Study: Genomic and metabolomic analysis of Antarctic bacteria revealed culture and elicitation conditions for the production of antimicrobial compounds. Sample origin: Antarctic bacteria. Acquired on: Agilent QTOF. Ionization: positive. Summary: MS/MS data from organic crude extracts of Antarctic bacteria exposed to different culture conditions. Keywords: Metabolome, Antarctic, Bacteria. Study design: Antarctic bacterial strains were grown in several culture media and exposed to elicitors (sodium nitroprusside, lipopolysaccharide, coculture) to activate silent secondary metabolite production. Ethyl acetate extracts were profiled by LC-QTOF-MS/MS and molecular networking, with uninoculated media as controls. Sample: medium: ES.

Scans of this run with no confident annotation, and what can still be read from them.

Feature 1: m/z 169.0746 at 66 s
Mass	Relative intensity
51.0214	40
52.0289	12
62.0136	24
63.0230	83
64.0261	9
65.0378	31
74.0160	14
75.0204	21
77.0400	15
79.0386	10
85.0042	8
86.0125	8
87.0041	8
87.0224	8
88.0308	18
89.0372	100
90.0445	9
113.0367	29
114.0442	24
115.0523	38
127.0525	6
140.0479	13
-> [M+H]+ of C11H8N2; best candidate, uncertain: Norharman, c1ccc2c(c1)[nH]c1cnccc12. (p = 0.52).
Peak formulas, by exact mass: 140.0479 C10H6N+ (CH3N lost); 127.0525 C10H7+ (CH2N2 lost); 115.0523 C9H7+ (C2H2N2 lost); 113.0367 C9H5+ (C2H4N2 lost); 89.0372 C7H5+ (C4H4N2 lost); 65.0378 C5H5+; 63.0230 C5H3+; 51.0214 C4H3+
Candidates for C11H8N2 [M+H]+, with the chance of each: Norharman, c1ccc2c(c1)[nH]c1cnccc12: 52%; C1=Cc2c[nH]c3cccc(c23)C=N1: 4%; not listed: 44%

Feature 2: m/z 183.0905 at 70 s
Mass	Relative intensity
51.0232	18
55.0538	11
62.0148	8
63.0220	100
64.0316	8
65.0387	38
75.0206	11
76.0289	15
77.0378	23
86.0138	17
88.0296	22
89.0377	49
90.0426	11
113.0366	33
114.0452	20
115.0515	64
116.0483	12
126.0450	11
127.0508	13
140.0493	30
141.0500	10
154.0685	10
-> [M+H]+ of C12H10N2; best candidate, uncertain: Harman, Cc1nccc2c1[nH]c1ccccc12. (p = 0.52).
Peak formulas, by exact mass: 140.0493 C10H6N+ (C2H5N lost); 116.0483 C8H6N+ (C4H5N lost); 113.0366 C9H5+ (C3H6N2 lost); 89.0377 C7H5+ (C5H6N2 lost); 77.0378 C6H5+; 65.0387 C5H5+; 63.0220 C5H3+; 55.0538 C4H7+; 51.0232 C4H3+
Candidates for C12H10N2 [M+H]+, with the chance of each: Harman, Cc1nccc2c1[nH]c1ccccc12: 52%; Marinoquinoline A, Cc1nc2ccccc2c2cc[nH]c12: 3%; not listed: 45%

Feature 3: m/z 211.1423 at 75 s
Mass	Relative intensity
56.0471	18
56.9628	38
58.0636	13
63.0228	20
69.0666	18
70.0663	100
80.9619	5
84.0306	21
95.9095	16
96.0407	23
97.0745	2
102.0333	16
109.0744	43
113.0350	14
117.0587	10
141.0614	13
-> Likely formula C11H18N2O2 ([M+H]+, ion C11H19N2O2+). A better scan would help confirm this. (p = 0.91).
Peak formulas, by exact mass: 113.0350 C4H5N2O2+ (C7H14 lost); 109.0744 C6H9N2+; 102.0333 C7H4N+; 70.0663 C4H8N+; 63.0228 C5H3+; 58.0636 C3H8N+
Candidates for C11H18N2O2 [M+H]+, with the chance of each: Cyclo(proline-leucine), CC(C)CC1NC(=O)C2CCCN2C1=O: 30%; not listed: 70%

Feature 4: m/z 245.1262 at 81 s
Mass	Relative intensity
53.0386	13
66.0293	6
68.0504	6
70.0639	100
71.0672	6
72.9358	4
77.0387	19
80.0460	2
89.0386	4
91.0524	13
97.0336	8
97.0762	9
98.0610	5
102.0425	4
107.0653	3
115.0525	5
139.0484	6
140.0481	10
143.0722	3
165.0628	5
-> [M+H]+ of C14H16N2O2; a weak lead is cyclo(L-Phe-D-Pro), O=C1NC(Cc2ccccc2)C(=O)N2CCCC12 or something close to it. (p = 0.67).
Peak formulas, by exact mass: 140.0481 C10H6N+; 139.0484 C6H7N2O2+; 115.0525 C9H7+; 98.0610 C5H8NO+; 97.0762 C5H9N2+; 91.0524 C7H7+; 77.0387 C6H5+; 70.0639 C4H8N+; 68.0504 C4H6N+; 53.0386 C4H5+
Candidates for C14H16N2O2 [M+H]+, with the chance of each: cyclo(L-Phe-D-Pro), O=C1NC(Cc2ccccc2)C(=O)N2CCCC12: 67%; not listed: 33%

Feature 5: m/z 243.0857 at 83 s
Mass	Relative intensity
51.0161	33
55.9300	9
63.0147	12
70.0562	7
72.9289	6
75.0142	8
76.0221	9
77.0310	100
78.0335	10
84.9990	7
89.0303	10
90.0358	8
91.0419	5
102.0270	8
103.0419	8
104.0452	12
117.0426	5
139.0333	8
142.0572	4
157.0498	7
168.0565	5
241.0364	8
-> Ion formula C12H11N4O2+; adduct and structure open. A better scan would help confirm this. Some main peaks are unassigned, so the spectrum may be mixed.

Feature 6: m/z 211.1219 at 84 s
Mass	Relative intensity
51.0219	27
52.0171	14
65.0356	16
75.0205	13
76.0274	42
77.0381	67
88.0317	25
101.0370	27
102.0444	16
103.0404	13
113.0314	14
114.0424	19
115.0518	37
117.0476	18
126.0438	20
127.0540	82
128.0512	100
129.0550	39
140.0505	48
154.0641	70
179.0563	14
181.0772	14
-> Likely formula C14H14N2 ([M+H]+, ion C14H15N2+). A better scan would help confirm this. (p = 0.72).
Peak formulas, by exact mass: 181.0772 C12H9N2+ (C2H6 lost); 154.0641 C11H8N+ (C3H7N lost); 140.0505 C10H6N+ (C4H9N lost); 127.0540 C10H7+ (C4H8N2 lost); 101.0370 C8H5+; 77.0381 C6H5+; 52.0171 C3H2N+; 51.0219 C4H3+

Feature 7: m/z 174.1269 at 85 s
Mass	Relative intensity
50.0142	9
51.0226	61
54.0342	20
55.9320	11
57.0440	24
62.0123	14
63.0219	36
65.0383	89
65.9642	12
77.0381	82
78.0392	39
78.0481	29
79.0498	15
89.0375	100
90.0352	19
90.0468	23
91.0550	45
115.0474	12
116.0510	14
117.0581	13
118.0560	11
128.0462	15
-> [M+H]+ of C12H15N; best candidate, uncertain: 2,2,4-Trimethyl-1,2-dihydroquinoline, CC1=CC(C)(C)Nc2ccccc21. (p = 0.52).
Peak formulas, by exact mass: 91.0550 C7H7+ (C5H9N lost); 89.0375 C7H5+ (C5H11N lost); 77.0381 C6H5+ (C6H11N lost); 65.0383 C5H5+; 63.0219 C5H3+; 54.0342 C3H4N+; 51.0226 C4H3+
Candidates for C12H15N [M+H]+, with the chance of each: 2,2,4-Trimethyl-1,2-dihydroquinoline, CC1=CC(C)(C)Nc2ccccc21: 52%; not listed: 48%

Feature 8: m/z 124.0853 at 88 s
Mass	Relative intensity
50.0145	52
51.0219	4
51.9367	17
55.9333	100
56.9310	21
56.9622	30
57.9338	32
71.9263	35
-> Likely inorganic or metal-containing ion. A better scan would help confirm this. (p = 0.77)

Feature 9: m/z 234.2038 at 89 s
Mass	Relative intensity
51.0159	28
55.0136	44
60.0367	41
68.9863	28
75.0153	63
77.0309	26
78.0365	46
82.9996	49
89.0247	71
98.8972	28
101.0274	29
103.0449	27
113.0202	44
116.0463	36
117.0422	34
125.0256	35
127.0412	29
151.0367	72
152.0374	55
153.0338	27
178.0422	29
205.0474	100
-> Tentative composition C12H28NO3+. A better scan would help confirm this. Some main peaks are unassigned, so the spectrum may be mixed.

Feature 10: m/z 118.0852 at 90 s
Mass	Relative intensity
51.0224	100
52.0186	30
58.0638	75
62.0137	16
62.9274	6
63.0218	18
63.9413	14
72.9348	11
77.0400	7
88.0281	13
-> Tentative composition C5H12NO2+. A better scan would help confirm this. (p = 0.88).
Peak formulas, by exact mass: 58.0638 C3H8N+ (C2H4O2 lost); 52.0186 C3H2N+ (C2H10O2 lost); 51.0224 C4H3+ (CH9NO2 lost)

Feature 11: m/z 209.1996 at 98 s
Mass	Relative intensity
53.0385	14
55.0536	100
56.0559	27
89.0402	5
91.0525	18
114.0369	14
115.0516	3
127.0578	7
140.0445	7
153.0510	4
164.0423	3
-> Ion formula C13H25N2+; adduct and structure open. A better scan would help confirm this. (p = 0.97).
Peak formulas, by exact mass: 91.0525 C7H7+; 55.0536 C4H7+; 53.0385 C4H5+

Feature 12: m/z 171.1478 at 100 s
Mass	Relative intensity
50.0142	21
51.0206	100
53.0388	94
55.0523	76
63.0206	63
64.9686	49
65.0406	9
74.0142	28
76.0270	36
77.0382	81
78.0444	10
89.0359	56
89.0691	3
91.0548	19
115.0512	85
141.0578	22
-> Ion formula C9H19N2O+; adduct and structure open. A better scan would help confirm this. Some main peaks are unassigned, so the spectrum may be mixed.

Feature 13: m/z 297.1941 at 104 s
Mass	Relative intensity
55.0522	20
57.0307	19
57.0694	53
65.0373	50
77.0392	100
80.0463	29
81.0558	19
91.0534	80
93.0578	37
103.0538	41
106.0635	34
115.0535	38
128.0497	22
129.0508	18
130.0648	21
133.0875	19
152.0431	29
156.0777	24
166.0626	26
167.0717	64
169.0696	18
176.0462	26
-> Tentative composition C19H25N2O+. (p = 0.59).
Peak formulas, by exact mass: 130.0648 C9H8N+; 128.0497 C9H6N+; 115.0535 C9H7+; 106.0635 C7H8N+; 103.0538 C8H7+; 91.0534 C7H7+; 77.0392 C6H5+; 65.0373 C5H5+; 57.0694 C4H9+

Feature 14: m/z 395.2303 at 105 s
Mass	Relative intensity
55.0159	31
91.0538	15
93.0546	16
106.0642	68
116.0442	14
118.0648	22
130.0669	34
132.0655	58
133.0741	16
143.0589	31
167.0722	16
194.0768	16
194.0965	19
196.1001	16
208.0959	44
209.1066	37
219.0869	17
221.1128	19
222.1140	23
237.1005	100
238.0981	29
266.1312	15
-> Fragments with one fitting formula: 118.0648 C8H8N+.

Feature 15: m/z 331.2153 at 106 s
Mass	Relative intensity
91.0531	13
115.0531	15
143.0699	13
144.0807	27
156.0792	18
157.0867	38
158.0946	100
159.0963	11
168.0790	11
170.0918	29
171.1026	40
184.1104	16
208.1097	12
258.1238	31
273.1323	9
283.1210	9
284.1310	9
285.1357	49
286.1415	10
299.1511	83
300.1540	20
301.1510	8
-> [M]+ of C23H27N2; best candidate, uncertain: CN1C(=CC2=[N+](C)c3ccccc3C2(C)C)C(C)(C)c2ccccc21. (p = 0.60).
Peak formulas, by exact mass: 208.1097 C15H14N+; 184.1104 C13H14N+; 168.0790 C12H10N+; 158.0946 C11H12N+; 156.0792 C11H10N+; 144.0807 C10H10N+; 115.0531 C9H7+; 91.0531 C7H7+
Candidates for C23H27N2 [M]+, with the chance of each: CN1C(=CC2=[N+](C)c3ccccc3C2(C)C)C(C)(C)c2ccccc21: 60%; not listed: 40%

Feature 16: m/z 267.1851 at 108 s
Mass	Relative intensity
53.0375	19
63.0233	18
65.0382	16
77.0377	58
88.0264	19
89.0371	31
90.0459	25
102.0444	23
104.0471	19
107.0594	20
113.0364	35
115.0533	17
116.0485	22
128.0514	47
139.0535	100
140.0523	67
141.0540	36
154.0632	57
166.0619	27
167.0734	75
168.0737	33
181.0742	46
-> Likely calcium adduct ion: CaC14H29NO+. (p = 0.55)

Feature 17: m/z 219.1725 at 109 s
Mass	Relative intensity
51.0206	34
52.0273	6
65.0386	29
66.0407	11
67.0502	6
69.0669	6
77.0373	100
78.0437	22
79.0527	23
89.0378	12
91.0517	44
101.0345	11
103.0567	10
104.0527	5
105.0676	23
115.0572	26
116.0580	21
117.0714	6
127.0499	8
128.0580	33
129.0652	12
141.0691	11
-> Tentative composition C15H23O+. A better scan would help confirm this. Some main peaks are unassigned, so the spectrum may be mixed.

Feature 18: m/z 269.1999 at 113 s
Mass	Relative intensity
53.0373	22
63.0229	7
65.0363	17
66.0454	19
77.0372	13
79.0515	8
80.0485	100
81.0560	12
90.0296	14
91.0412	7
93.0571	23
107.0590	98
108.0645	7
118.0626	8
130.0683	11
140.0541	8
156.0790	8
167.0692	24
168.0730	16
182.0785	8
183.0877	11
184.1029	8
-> [M+H]+ of C18H24N2, probably 6PPD, CC(C)CC(C)Nc1ccc(Nc2ccccc2)cc1. Class: Organonitrogen compounds. (p = 0.88).
Peak formulas, by exact mass: 156.0790 C11H10N+; 107.0590 C6H7N2+; 80.0485 C5H6N+; 77.0372 C6H5+ phenyl; 63.0229 C5H3+; 53.0373 C4H5+
Candidates for C18H24N2 [M+H]+, with the chance of each: 6PPD, CC(C)CC(C)Nc1ccc(Nc2ccccc2)cc1: 88%; 4-N-hexan-2-yl-1-N-phenylbenzene-1,4-diamine, CCCCC(C)Nc1ccc(Nc2ccccc2)cc1: 4%; not listed: 8%

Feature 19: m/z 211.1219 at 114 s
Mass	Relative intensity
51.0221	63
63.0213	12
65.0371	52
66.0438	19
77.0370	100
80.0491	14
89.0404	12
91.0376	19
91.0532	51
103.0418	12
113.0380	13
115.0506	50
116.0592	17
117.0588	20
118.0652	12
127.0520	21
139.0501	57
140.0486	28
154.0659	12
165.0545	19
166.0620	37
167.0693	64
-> Ion formula C14H15N2+; adduct and structure open. A better scan would help confirm this.

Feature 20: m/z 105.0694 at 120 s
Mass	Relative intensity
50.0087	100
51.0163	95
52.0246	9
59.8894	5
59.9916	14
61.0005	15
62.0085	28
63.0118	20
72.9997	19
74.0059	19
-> Ion formula C8H9+; adduct and structure open. Some main peaks are unassigned, so the spectrum may be mixed.

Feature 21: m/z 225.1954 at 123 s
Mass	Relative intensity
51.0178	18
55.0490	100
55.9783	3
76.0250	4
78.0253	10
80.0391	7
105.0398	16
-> Ion formula C13H25N2O+; adduct and structure open. A better scan would help confirm this. Some main peaks are unassigned, so the spectrum may be mixed.

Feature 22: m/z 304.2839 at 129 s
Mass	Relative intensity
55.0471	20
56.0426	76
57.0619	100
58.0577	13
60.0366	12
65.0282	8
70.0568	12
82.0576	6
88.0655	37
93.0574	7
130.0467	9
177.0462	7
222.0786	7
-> Tentative composition C17H38NO3+. Another ion of the same compound would help confirm this. Some main peaks are unassigned, so the spectrum may be mixed.
